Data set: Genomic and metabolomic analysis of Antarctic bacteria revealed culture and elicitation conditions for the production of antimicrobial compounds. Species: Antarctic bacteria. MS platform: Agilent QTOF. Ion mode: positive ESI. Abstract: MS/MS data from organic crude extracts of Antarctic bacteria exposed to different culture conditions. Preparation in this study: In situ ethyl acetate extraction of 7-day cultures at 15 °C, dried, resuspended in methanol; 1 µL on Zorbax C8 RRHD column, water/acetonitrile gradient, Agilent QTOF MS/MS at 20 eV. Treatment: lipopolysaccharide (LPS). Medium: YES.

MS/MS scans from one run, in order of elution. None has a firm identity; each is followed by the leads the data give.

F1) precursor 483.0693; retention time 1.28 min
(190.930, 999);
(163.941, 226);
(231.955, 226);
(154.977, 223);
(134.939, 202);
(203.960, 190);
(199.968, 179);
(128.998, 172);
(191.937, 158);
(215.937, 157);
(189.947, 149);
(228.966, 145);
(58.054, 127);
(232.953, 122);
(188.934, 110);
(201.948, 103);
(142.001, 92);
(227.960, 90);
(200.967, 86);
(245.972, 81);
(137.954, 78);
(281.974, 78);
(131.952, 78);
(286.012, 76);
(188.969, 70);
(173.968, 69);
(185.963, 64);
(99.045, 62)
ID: Likely inorganic or metal-containing ion. A better scan would help confirm this.

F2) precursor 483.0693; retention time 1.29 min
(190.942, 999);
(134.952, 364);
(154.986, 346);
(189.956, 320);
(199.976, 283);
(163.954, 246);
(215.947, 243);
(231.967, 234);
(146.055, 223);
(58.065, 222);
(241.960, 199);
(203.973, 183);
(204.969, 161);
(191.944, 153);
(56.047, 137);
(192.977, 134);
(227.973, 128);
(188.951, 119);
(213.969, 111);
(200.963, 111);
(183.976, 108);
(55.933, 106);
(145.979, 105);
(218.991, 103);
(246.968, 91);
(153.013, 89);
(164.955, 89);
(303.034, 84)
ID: Likely inorganic or metal-containing ion.

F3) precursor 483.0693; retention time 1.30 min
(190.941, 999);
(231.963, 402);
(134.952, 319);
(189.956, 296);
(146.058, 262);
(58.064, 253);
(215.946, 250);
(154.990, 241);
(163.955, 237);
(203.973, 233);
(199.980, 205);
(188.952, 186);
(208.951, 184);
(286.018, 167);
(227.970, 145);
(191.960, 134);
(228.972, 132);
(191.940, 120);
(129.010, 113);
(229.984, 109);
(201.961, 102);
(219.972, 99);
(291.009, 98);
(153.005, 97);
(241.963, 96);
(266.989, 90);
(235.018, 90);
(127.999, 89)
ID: Likely inorganic or metal-containing ion.

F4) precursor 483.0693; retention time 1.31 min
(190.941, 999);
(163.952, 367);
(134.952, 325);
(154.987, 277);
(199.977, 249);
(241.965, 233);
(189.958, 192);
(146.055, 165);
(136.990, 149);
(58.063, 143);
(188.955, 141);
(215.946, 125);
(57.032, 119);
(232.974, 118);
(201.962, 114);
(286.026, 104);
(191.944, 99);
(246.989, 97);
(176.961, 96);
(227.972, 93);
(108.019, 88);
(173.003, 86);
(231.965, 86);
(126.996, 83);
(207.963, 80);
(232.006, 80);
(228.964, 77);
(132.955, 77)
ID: Likely inorganic or metal-containing ion. A better scan would help confirm this.

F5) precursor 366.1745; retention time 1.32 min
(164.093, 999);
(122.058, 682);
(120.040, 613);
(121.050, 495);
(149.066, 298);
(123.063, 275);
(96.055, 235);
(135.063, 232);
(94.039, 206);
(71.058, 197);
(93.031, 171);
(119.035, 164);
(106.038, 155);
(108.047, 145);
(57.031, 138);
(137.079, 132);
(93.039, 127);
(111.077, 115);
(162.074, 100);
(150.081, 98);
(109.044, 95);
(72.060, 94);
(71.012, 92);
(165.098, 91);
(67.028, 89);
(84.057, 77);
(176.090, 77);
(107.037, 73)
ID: C16H24N5O5+; most likely C16H23N5O5 as [M+H]+. No structure assigned. A better scan would help confirm this.
Candidates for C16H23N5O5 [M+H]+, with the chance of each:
- CN(C)c1ncnc2c1ncn2C1OC(CO)C(O)C1OC1CCCO1 0.31
- other 0.69
Annotated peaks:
- 67.028 C3H3N2+
- 71.012 C3H3O2+
- 94.039 C4H4N3+
- 96.055 C4H6N3+
- 106.038 C5H4N3+
- 119.035 C5H3N4+
- 137.079 C5H13O4+

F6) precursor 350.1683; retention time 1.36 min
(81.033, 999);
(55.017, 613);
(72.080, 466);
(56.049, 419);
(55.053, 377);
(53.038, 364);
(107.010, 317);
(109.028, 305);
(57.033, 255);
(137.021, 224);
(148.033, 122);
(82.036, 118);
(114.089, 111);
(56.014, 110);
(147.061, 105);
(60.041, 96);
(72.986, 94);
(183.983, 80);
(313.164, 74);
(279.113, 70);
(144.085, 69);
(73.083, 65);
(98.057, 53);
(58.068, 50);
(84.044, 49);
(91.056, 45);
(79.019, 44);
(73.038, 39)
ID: By mass alone: 72.080 C4H10N+, 57.033 C3H5O+, 56.049 C3H6N+, 56.014 C2H2NO+, 55.053 C4H7+, 55.017 C3H3O+.

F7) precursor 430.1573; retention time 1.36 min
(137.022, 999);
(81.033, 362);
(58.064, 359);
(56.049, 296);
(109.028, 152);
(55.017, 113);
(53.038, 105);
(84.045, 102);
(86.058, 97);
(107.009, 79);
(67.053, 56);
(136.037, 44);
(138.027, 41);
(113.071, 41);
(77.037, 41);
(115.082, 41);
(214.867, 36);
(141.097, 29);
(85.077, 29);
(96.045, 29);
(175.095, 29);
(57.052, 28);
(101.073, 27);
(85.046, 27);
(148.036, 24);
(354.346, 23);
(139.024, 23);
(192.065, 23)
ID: By mass alone: 84.045 C4H6NO+, 58.064 C3H8N+, 56.049 C3H6N+, 55.017 C3H3O+. Candidate ion formulas, none certain: C21H24N3O7+ 0.10.

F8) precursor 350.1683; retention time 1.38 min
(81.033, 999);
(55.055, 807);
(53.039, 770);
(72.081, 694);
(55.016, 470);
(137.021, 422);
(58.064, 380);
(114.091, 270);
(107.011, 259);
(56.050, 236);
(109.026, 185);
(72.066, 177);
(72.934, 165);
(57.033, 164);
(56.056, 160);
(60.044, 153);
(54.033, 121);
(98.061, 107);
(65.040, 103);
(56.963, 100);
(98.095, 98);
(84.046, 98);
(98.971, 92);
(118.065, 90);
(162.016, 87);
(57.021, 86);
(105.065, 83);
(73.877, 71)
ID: By mass alone: 98.095 C6H12N+, 98.061 C5H8NO+, 72.081 C4H10N+, 65.040 C5H5+, 60.044 C2H6NO+, 58.064 C3H8N+, 57.033 C3H5O+, 56.050 C3H6N+, 55.055 C4H7+, 55.016 C3H3O+, 54.033 C3H4N+, 53.039 C4H5+. Candidate ion formulas, none certain: C17H24N3O5+ 0.10.
